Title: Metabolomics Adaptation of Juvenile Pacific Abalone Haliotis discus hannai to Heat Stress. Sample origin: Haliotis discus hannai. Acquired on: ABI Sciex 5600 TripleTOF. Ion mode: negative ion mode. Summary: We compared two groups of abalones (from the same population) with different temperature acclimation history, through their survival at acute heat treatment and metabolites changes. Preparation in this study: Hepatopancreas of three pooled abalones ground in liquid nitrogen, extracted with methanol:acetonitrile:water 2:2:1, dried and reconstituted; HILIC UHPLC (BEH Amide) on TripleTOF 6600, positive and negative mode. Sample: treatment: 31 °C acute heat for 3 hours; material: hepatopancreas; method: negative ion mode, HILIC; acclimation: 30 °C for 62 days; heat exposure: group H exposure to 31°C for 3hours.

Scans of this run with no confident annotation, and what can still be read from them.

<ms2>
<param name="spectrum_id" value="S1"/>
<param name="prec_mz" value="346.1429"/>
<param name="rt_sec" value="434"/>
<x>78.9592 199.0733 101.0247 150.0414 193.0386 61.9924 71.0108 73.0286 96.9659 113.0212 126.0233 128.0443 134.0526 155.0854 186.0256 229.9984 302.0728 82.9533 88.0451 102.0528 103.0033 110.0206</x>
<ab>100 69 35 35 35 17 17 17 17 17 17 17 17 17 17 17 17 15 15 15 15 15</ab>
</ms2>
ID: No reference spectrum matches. No formula scored well. Low-mass fragments fit 103.0033 C3H3O4-, 73.0286 C3H5O2-.

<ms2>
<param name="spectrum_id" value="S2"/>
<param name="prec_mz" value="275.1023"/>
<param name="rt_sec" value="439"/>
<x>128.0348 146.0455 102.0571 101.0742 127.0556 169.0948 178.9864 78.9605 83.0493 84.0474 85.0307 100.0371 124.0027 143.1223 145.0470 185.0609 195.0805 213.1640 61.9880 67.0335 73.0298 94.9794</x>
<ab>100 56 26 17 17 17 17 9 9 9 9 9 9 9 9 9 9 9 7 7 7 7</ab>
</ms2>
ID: [M-H]- of C14H16N2O4; best candidate, uncertain: 2-(1H-indol-3-ylmethylamino)pentanedioic acid, O=C(O)CCC(NCc1c[nH]c2ccccc12)C(=O)O. This scan alone may not settle the call.
Annotated peaks: 195.0805 C9H11N2O3-; 185.0609 C12H9O2-; 146.0455 C5H8NO4-; 128.0348 C5H6NO3-; 127.0556 C10H7-; 102.0571 C4H8NO2-; 101.0742 C4H9N2O-; 85.0307 C4H5O2-; 84.0474 C4H6NO-; 83.0493 C5H7O-; 73.0298 C3H5O2-
Ranked candidates for C14H16N2O4 [M-H]-: 2-(1H-indol-3-ylmethylamino)pentanedioic acid, O=C(O)CCC(NCc1c[nH]c2ccccc12)C(=O)O: 0.50; not listed: 0.50

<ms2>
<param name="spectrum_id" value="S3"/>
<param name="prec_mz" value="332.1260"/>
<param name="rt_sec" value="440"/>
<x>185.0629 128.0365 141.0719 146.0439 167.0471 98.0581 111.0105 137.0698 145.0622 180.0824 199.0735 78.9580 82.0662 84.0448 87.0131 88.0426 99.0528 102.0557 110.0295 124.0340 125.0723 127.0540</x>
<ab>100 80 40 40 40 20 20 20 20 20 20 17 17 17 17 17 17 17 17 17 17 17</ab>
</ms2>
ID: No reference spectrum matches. No formula scored well. Low-mass fragments fit 128.0365 C5H6NO3-, 111.0105 C5H3O3-, 102.0557 C4H8NO2-, 88.0426 C3H6NO2-.

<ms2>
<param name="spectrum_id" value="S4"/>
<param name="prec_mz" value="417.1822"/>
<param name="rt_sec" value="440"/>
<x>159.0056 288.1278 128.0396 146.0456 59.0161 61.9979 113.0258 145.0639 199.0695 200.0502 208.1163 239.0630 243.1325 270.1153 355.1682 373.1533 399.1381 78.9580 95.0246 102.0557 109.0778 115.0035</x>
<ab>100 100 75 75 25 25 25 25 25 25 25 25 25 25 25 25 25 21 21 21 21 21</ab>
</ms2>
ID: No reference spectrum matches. No formula scored well. Low-mass fragments fit 115.0035 C4H3O4-, 113.0258 C5H5O3-, 102.0557 C4H8NO2-. Often a marker: 113.0258 (hexuronic acid or hexose fragment); isomers are possible.

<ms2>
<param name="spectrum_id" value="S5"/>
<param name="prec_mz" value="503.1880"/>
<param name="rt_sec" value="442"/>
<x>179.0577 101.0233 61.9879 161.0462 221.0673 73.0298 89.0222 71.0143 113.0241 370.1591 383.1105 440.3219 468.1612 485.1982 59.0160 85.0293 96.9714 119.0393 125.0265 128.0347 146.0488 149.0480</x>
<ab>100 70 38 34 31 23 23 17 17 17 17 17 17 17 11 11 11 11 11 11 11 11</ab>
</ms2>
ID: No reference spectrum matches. No formula scored well. Low-mass fragments fit 73.0298 C3H5O2-, 71.0143 C3H3O2-.

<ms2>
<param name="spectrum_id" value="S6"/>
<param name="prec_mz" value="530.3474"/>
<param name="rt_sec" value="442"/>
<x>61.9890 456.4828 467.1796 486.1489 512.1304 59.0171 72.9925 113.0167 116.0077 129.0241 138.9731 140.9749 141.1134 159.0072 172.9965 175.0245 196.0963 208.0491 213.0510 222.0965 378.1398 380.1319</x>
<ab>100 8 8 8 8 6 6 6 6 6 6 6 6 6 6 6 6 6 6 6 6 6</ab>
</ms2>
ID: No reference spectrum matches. Formula candidates: C28H52NO6S- (score 0.08, explains 17%). Low-mass fragments fit 72.9925 C2HO3-.

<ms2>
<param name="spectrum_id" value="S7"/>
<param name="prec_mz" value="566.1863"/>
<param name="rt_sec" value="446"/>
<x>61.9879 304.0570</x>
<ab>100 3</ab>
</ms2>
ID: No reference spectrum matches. Formula candidates: C33H29FN3O3S- (score 0.31, explains 79%).

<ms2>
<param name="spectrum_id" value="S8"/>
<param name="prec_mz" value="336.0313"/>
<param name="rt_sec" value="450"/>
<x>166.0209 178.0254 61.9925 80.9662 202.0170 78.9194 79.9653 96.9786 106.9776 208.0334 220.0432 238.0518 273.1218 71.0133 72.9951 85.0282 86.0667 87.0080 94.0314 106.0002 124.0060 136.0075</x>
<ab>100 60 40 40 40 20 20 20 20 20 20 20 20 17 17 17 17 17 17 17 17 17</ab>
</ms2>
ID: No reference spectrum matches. Formula candidates: C10H14N3O6S2- (score 0.25, explains 68%). Low-mass fragments fit 87.0080 C3H3O3-, 72.9951 C2HO3-, 71.0133 C3H3O2-.

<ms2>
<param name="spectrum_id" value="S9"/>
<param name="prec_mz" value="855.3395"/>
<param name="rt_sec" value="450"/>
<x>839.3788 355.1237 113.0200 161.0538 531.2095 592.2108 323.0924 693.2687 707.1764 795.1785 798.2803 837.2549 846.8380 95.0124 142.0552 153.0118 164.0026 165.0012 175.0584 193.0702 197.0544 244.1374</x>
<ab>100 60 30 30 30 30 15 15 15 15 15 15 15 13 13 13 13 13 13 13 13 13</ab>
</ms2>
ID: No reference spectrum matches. No formula scored well.

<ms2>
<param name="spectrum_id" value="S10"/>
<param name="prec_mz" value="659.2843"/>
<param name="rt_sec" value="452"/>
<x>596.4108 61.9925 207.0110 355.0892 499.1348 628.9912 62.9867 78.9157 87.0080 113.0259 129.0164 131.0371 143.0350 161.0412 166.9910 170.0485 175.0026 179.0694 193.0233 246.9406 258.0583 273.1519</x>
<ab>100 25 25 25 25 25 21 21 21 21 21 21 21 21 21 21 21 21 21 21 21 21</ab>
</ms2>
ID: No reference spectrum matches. No formula scored well. Low-mass fragments fit 113.0259 C5H5O3-, 87.0080 C3H3O3-. Often a marker: 113.0259 (hexuronic acid or hexose fragment); isomers are possible.

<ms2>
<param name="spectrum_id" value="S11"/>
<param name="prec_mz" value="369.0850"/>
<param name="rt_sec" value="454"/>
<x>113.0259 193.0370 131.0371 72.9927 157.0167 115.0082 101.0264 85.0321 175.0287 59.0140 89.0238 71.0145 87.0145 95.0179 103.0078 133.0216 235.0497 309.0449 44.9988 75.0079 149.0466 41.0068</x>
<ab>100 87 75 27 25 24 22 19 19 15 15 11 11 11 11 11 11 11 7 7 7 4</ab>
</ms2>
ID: Best ion formula, uncertain: C13H21O10S-.
Annotated peaks: 235.0497 C8H11O8-; 193.0370 C6H9O7-; 157.0167 C6H5O5-; 149.0466 C5H9O5-; 131.0371 C5H7O4-; 113.0259 C5H5O3-; 101.0264 C4H5O3-; 95.0179 C2H7O2S-; 89.0238 C3H5O3-; 75.0079 C2H3O3-; 72.9927 C2HO3-; 71.0145 C3H3O2-; 59.0140 C2H3O2-; 44.9988 CHO2-

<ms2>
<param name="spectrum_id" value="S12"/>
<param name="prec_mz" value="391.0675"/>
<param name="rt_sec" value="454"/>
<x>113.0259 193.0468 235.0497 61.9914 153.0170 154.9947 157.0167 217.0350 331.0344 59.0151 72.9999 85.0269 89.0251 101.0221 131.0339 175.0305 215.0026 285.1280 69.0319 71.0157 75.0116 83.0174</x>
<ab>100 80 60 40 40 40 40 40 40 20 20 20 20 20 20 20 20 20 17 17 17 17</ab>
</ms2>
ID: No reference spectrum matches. Formula candidates: C14H14F3N4O4S- (score 0.11, explains 87%). Low-mass fragments fit 113.0259 C5H5O3-, 89.0251 C3H5O3-, 71.0157 C3H3O2-, 59.0151 C2H3O2-. Often a marker: 113.0259 (hexuronic acid or hexose fragment), 89.0251 (lactate); isomers are possible.

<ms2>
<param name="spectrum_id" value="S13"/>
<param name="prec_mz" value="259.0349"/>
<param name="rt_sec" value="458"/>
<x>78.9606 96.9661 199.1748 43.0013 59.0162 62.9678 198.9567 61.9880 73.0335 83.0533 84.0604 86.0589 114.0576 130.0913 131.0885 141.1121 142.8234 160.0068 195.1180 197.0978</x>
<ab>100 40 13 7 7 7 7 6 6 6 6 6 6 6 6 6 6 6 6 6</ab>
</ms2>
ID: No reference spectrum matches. No formula scored well.

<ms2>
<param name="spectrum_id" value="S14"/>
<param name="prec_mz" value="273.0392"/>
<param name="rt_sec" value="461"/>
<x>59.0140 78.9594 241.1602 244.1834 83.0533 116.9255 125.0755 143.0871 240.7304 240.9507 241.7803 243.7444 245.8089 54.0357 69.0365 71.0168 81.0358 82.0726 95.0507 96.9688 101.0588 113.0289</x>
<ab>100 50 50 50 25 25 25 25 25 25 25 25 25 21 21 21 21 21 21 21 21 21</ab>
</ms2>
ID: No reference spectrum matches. No formula scored well. Low-mass fragments fit 69.0365 C4H5O-, 59.0140 C2H3O2-, 54.0357 C3H4N-. The spectrum may be mixed.

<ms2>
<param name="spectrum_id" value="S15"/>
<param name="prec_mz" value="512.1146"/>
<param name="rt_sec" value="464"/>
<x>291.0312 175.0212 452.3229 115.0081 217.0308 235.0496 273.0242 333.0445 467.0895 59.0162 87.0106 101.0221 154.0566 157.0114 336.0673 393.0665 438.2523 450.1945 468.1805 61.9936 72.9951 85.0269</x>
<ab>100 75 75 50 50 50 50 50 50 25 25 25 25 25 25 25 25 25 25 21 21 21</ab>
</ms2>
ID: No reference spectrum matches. No formula scored well. Low-mass fragments fit 87.0106 C3H3O3-, 72.9951 C2HO3-.

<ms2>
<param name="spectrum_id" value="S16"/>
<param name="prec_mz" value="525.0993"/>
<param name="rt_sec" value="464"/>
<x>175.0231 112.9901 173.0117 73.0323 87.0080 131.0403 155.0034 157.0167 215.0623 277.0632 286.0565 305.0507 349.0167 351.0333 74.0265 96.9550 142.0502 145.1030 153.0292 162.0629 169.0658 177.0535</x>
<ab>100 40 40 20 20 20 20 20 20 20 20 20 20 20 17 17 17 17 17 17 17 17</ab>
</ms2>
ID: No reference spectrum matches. No formula scored well. Low-mass fragments fit 87.0080 C3H3O3-, 74.0265 C2H4NO2-. Often a marker: 74.0265 (glycinate); isomers are possible.

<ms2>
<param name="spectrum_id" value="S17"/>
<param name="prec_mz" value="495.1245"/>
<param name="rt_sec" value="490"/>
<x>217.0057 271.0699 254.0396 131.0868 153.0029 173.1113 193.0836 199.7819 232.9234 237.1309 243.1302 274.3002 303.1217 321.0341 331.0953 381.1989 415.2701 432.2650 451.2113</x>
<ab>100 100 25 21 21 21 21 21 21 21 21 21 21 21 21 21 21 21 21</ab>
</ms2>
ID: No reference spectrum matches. Formula candidates: C22H27N2O7S2- (score 0.09, explains 72%).

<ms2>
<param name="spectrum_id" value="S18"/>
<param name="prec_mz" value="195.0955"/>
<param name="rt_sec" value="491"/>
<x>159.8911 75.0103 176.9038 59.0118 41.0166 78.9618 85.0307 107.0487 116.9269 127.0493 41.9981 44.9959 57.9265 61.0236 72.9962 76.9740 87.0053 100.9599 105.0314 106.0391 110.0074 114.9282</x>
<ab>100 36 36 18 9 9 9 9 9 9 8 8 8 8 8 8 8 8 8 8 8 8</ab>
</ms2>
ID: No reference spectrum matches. No formula scored well. The spectrum may be mixed.

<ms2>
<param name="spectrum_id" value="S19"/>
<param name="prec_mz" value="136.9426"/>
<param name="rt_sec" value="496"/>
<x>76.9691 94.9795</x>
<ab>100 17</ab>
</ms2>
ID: Likely inorganic or metal-containing ion.

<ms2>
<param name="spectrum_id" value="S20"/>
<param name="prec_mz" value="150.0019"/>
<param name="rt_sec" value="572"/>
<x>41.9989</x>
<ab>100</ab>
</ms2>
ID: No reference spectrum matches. Formula candidates: C7H4NOS- (score 0.77, explains 41%). The first would be C7H5NOS as [M-H]-.

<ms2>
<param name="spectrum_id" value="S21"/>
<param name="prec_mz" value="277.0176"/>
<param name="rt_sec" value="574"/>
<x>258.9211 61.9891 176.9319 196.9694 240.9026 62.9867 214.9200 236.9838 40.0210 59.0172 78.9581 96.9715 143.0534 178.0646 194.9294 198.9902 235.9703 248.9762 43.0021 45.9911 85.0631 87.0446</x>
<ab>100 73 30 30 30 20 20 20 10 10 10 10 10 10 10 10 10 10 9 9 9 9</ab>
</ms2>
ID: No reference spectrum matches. No formula scored well. Low-mass fragments fit 87.0446 C4H7O2-, 40.0210 C2H2N-.

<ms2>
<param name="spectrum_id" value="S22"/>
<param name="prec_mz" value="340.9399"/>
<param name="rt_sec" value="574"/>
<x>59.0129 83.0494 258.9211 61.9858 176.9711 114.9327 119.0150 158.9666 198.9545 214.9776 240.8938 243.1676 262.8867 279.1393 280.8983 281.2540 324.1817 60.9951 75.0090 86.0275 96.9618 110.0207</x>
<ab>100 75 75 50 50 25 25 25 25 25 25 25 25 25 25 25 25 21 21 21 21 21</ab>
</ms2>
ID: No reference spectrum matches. No formula scored well. Low-mass fragments fit 75.0090 C2H3O3-, 59.0129 C2H3O2-.
